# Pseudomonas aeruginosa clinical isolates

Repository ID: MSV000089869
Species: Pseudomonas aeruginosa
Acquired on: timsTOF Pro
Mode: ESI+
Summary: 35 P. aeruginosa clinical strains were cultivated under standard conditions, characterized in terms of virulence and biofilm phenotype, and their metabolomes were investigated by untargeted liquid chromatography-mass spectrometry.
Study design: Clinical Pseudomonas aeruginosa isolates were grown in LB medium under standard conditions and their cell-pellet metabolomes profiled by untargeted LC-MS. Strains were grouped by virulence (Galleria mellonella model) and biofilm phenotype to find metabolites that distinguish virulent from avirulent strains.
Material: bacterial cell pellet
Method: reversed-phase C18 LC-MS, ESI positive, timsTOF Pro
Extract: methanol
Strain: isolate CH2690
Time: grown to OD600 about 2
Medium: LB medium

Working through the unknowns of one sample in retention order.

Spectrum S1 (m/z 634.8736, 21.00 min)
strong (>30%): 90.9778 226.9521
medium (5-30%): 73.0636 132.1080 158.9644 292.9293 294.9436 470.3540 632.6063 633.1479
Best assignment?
Reads as inorganic or metal-containing ion. A better scan would help confirm this. (p = 0.78)

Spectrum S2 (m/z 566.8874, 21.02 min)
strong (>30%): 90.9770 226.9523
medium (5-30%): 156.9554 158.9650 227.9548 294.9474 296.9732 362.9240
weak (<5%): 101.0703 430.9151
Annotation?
Reads as inorganic or metal-containing ion. (p = 0.80)

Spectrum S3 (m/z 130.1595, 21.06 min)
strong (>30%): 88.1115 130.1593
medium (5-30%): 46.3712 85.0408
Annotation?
Ion formula probably C8H20N+. A better scan would help confirm this. (p = 0.87).
Assigned peaks: 130.1593: precursor; 88.1115: C5H14N+ loss of C3H6

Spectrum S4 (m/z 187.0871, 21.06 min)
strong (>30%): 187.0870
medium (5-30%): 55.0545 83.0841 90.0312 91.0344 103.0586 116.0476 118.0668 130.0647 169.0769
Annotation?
C11H11N2O+; most likely C11H10N2O as [M+H]+. No structure assigned.

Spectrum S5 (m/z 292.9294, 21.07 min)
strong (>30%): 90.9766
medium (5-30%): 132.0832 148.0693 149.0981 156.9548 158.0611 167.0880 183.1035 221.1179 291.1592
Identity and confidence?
Reads as inorganic or metal-containing ion. A better scan would help confirm this. (p = 0.78)

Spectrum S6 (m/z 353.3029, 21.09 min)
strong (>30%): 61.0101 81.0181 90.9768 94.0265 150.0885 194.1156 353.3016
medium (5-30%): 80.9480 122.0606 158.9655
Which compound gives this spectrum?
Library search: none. Formula: undetermined. Low-mass fragments fit 122.0606 C7H8NO+.

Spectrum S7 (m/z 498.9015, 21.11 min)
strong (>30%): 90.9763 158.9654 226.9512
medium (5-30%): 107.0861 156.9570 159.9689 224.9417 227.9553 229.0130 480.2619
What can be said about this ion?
Likely salt cluster ion: C7H3O10F6Na6+. (p = 0.96)

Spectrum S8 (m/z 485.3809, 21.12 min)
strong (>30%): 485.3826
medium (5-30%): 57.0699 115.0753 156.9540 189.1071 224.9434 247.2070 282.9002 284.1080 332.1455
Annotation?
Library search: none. Formula: undetermined. Low-mass fragments fit 115.0753 C6H11O2+, 57.0699 C4H9+.

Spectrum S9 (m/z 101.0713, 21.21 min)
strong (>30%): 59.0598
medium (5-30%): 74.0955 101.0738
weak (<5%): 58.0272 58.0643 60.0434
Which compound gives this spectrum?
C4H9N2O+; most likely C4H8N2O as [M+H]+. No structure assigned. Likely class: Carboxylic acids and derivatives. (p = 0.82).
Chance of each structure for C4H8N2O [M+H]+: N-(1-aminoethylidene)acetamide, CC(=O)N=C(C)N 0.20; N-(methyliminomethyl)acetamide, CN=CNC(C)=O 0.05; something else 0.75
Assigned peaks: 59.0598: C2H7N2+ loss of C2H2O

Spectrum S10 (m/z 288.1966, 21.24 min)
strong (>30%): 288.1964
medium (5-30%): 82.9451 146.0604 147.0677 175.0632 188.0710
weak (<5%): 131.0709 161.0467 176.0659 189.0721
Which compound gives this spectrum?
Composition C18H26NO2+; not identified further. A better scan would help confirm this. (p = 0.92).
Assigned peaks: 288.1964: precursor; 188.0710: C11H10NO2+; 175.0632: C10H9NO2+•; 161.0467: C9H7NO2+•; 147.0677: C9H9NO+•; 146.0604: C9H8NO+

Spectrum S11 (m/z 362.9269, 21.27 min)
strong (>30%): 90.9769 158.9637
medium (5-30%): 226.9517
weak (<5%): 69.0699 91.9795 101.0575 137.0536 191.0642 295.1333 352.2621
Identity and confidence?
Likely salt cluster ion: C5H5O10Na6+. (p = 0.94)

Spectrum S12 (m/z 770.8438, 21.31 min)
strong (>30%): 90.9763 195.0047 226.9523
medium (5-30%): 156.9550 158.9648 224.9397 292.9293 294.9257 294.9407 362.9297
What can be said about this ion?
Likely salt cluster ion: C8H15O23P2Na10+. A better scan would help confirm this. (p = 0.71)

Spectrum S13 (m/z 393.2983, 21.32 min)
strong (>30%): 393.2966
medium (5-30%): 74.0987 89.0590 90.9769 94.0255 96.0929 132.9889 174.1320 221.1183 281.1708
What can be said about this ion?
Ion formula probably C22H42NaO4+. A better scan would help confirm this.

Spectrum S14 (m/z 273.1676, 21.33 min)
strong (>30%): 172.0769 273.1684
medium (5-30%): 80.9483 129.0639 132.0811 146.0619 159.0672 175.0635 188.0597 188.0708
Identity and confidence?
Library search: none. Formula: undetermined. Low-mass fragments fit 132.0811 C9H10N+.

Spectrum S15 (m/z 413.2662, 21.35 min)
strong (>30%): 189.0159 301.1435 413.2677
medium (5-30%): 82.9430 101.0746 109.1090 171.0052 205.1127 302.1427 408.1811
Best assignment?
Composition C24H38NaO4+; not identified further.

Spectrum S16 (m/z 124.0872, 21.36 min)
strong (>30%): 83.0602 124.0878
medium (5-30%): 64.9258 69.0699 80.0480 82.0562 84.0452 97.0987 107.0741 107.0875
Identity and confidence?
Composition C6H10N3+; not identified further.

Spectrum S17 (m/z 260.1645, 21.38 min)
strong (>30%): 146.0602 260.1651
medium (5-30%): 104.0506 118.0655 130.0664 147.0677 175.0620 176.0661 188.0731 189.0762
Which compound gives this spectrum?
[M+H]+ of C16H21NO2, probably 2-heptyl-3-hydroxy-4(1H)-Quinolone, CCCCCCCc1nc2ccccc2c(O)c1O. Likely class: Quinolines and derivatives. A better scan would help confirm this. (p = 0.75).
Chance of each structure for C16H21NO2 [M+H]+: 2-heptyl-3-hydroxy-4(1H)-Quinolone, CCCCCCCc1nc2ccccc2c(O)c1O 0.75; something else 0.25
Assigned peaks: 260.1651: precursor; 175.0620: C10H9NO2+•; 147.0677: C9H9NO+•; 146.0602: C9H8NO+; 118.0655: C8H8N+; 104.0506: C7H6N+

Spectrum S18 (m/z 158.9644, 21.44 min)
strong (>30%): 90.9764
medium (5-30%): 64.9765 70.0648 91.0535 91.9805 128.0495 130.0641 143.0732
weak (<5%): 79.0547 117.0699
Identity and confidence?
Reads as inorganic or metal-containing ion. A better scan would help confirm this. (p = 0.78)

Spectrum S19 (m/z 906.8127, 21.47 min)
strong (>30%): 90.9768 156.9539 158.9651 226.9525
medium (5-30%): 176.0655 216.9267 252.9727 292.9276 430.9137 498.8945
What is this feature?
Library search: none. Formula: undetermined.

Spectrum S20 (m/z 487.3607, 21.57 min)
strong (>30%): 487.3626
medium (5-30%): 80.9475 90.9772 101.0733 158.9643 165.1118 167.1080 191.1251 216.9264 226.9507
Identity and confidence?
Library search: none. Formula: undetermined.

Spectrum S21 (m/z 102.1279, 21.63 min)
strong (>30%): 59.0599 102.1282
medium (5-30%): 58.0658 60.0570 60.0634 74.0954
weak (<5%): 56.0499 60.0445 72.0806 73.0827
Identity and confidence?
Composition C6H16N+; not identified further.

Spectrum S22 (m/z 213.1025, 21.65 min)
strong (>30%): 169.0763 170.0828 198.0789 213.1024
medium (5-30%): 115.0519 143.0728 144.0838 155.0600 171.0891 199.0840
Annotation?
C13H13N2O+; most likely C13H12N2O as [M+H]+. No structure assigned. A better scan would help confirm this. (p = 0.88).
Chance of each structure for C13H12N2O [M+H]+: Harmine, COc1ccc2c(c1)[nH]c1c(C)nccc12 0.31; 6-Methoxyharman, COc1ccc2[nH]c3c(C)nccc3c2c1 0.10; something else 0.59
Assigned peaks: 213.1024: precursor; 198.0789: C12H10N2O+•; 169.0763: C11H9N2+ loss of C2H4O; 155.0600: C10H7N2+ loss of C3H6O; 143.0728: C10H9N+•

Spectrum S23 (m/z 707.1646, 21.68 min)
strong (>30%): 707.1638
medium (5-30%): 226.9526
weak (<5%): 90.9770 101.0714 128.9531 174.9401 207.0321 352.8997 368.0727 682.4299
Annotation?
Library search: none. Formula: undetermined. Low-mass fragments fit 101.0714 C4H9N2O+.

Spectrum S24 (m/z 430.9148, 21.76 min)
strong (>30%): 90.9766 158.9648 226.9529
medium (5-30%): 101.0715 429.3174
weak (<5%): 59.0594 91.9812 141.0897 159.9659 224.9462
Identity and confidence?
Likely salt cluster ion: C6H6O12Na7+. (p = 0.84)

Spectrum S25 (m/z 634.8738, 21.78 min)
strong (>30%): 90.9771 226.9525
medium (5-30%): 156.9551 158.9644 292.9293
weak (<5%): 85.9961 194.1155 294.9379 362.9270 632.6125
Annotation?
Reads as inorganic or metal-containing ion. (p = 0.80)

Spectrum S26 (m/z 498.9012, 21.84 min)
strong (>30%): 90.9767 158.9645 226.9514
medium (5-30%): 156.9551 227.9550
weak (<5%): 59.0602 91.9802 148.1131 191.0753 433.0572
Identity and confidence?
Likely salt cluster ion: C7H3O10F6Na6+. (p = 0.96)

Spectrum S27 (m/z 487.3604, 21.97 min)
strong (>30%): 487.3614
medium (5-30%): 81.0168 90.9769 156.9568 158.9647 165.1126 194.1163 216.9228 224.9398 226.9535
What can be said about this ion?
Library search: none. Formula: undetermined.

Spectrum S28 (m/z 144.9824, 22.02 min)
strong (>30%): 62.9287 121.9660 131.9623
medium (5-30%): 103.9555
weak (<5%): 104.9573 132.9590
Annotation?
Reads as inorganic or metal-containing ion. (p = 0.80)

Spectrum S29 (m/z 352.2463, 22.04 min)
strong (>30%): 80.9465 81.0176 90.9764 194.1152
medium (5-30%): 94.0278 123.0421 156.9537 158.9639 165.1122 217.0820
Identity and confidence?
Ion formula probably C18H35NNaO4+. A better scan would help confirm this. Much of the strong signal is not assigned to this ion.

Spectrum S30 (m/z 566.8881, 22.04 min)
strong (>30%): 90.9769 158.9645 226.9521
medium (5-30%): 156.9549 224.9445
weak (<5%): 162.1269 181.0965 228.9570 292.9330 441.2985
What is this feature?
Reads as inorganic or metal-containing ion. (p = 0.80)

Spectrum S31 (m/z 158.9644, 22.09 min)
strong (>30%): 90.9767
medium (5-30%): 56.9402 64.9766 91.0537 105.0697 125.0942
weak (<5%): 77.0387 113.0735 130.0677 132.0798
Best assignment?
Reads as inorganic or metal-containing ion. (p = 0.80)

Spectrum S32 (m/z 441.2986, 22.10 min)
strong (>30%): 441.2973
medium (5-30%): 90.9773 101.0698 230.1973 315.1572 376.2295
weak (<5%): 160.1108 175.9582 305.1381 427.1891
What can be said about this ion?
Ion formula probably C26H42NaO4+. A better scan would help confirm this.

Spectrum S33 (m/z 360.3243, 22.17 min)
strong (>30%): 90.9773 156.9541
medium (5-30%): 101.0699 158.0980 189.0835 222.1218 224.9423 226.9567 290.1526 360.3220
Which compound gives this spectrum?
Composition C22H43NNaO+; not identified further. This ion alone may not settle the call. Much of the strong signal is not assigned to this ion.

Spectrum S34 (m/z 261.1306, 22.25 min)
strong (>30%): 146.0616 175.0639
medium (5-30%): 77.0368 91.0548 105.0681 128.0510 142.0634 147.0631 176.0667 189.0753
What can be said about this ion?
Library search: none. Formula: undetermined. Low-mass fragments fit 91.0548 C7H7+. Possible markers: 91.0548 (benzyl or tropylium).
